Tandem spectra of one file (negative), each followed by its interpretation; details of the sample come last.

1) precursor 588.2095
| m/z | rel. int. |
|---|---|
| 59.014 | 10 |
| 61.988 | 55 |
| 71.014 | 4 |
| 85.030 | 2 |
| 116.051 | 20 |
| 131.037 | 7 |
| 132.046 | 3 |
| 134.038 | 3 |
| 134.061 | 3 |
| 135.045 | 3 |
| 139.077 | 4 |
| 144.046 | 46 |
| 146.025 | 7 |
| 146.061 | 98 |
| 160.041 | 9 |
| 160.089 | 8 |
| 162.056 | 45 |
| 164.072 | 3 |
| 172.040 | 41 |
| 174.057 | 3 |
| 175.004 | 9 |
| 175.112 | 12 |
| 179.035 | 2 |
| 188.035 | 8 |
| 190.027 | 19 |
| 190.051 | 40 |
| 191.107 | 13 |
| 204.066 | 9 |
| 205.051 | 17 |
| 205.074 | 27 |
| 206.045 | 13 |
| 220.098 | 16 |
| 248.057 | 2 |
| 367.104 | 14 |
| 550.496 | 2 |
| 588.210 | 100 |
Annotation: Ranked ion formulas (unconfirmed): C29H34NO12-, score 0.50. Under C29H34NO12-: assigned ions: 220.098 C12H14NO3-, 206.045 C10H8NO4-, 205.051 C11H9O4-, 204.066 C11H10NO3-, 191.107 C12H15O2-, 190.051 C10H8NO3-, 188.035 C10H6NO3-, 175.112 C12H15O-, 172.040 C10H6NO2-, 162.056 C9H8NO2-, 160.041 C9H6NO2-, 146.061 C9H8NO-, 144.046 C9H6NO-, 116.051 C8H6N-, 59.014 C2H3O2-. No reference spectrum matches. Energy setting: 27.5.

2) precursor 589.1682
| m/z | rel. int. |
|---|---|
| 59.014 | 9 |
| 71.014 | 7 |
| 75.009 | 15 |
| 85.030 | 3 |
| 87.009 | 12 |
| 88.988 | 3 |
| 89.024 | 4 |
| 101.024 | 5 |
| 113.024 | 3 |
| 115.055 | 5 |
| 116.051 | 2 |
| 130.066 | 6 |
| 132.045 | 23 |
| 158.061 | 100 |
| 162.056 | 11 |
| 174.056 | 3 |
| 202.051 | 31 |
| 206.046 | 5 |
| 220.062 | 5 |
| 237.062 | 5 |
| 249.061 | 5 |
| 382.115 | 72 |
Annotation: Small ions: 130.066 C9H8N-, 87.009 C3H3O3-, 75.009 C2H3O3-, 71.014 C3H3O2-, 59.014 C2H3O2-. Ranked ion formulas (unconfirmed): C27H29N2O13-, score 0.27. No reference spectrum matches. Energy setting: 27.5.

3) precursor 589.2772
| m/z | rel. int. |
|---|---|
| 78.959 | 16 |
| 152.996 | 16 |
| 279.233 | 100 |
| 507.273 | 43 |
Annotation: Ranked ion formulas (unconfirmed): C28H46O11P-, score 0.74. The first would be C28H47O11P as [M-H]-. Under C28H46O11P-: main product ions: 507.273 C24H44O9P-, 279.233 C18H31O2-, 152.996 C3H6O5P-, 78.959 O3P-. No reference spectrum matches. Energy setting: 27.5.

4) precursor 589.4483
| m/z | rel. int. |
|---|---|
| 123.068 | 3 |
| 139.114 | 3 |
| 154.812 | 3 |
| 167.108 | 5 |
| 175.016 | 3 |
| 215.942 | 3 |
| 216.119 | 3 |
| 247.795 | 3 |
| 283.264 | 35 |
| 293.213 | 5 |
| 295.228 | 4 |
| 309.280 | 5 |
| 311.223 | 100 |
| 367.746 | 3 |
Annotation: Ranked ion formulas (unconfirmed): C36H61O6-, score 0.53. The first would be C36H62O6 as [M-H]-. Under C36H61O6-: assigned ions: 311.223 C18H31O4-, 309.280 C20H37O2-, 293.213 C18H29O3-, 283.264 C18H35O2-, 167.108 C10H15O2-. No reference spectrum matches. Energy setting: 27.5.

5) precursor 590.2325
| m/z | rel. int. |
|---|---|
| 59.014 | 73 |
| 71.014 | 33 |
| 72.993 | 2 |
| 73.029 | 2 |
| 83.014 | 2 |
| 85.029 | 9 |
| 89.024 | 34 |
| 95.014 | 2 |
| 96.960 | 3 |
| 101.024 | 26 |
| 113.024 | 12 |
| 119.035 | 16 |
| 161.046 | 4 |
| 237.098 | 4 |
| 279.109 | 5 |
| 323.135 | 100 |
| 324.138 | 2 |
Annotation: Small ions: 119.035 C4H7O4-, 113.024 C5H5O3-, 101.024 C4H5O3-, 89.024 C3H5O3-, 85.029 C4H5O2-, 71.014 C3H3O2-, 59.014 C2H3O2-. Commonly read as 89.024 (lactate), though other structures fit. Ranked ion formulas (unconfirmed): C32H36N3O6S-, score 0.17. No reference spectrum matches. Energy setting: 27.5.

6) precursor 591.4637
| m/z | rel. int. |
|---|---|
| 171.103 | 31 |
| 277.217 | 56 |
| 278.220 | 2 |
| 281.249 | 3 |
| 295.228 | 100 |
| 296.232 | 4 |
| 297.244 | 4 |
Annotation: Tentative composition C36H63O6-. Energy setting: 27.5.
Fragment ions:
  171.103: C9H15O3-
  277.217: C18H29O2-
  295.228: C18H31O3-

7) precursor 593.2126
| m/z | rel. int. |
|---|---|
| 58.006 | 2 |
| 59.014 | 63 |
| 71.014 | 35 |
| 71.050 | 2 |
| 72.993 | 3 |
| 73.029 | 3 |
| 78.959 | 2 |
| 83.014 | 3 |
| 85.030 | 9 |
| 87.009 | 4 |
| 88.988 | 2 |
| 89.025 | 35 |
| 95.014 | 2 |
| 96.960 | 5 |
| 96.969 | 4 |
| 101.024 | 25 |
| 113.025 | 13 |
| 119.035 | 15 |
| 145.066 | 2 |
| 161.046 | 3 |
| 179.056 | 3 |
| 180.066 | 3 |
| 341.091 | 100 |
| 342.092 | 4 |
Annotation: Small ions: 119.035 C4H7O4-, 113.025 C5H5O3-, 101.024 C4H5O3-, 89.025 C3H5O3-, 85.030 C4H5O2-, 71.014 C3H3O2-, 59.014 C2H3O2-. Commonly read as 89.025 (lactate), though other structures fit. No formula scored well. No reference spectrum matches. Energy setting: 27.5.

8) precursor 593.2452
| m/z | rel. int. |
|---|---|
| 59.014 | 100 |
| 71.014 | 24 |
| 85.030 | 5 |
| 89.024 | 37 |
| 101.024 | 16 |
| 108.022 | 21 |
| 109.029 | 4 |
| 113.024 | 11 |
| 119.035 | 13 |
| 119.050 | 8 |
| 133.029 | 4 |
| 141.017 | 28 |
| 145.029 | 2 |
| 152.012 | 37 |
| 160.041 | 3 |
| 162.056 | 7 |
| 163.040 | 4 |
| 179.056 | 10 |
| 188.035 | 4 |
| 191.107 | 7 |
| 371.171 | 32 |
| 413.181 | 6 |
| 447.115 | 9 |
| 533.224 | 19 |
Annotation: Tentative composition C26H41O15-. Energy setting: 27.5.
Fragment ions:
  59.014: C2H3O2-
  71.014: C3H3O2-
  85.030: C4H5O2-
  89.024: C3H5O3-
  101.024: C4H5O3-
  108.022: C6H4O2-•
  109.029: C6H5O2-
  113.024: C5H5O3-
  119.035: C4H7O4-
  119.050: C8H7O-
  152.012: C7H4O4-•
  179.056: C6H11O6-
  191.107: C12H15O2-
  371.171: C18H27O8-
  413.181: C20H29O9-
  447.115: C18H23O13-
  533.224: C24H37O13- (C2H4O2 lost)

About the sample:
Study organism: Zea mays
Instrument: Q Exactive
Data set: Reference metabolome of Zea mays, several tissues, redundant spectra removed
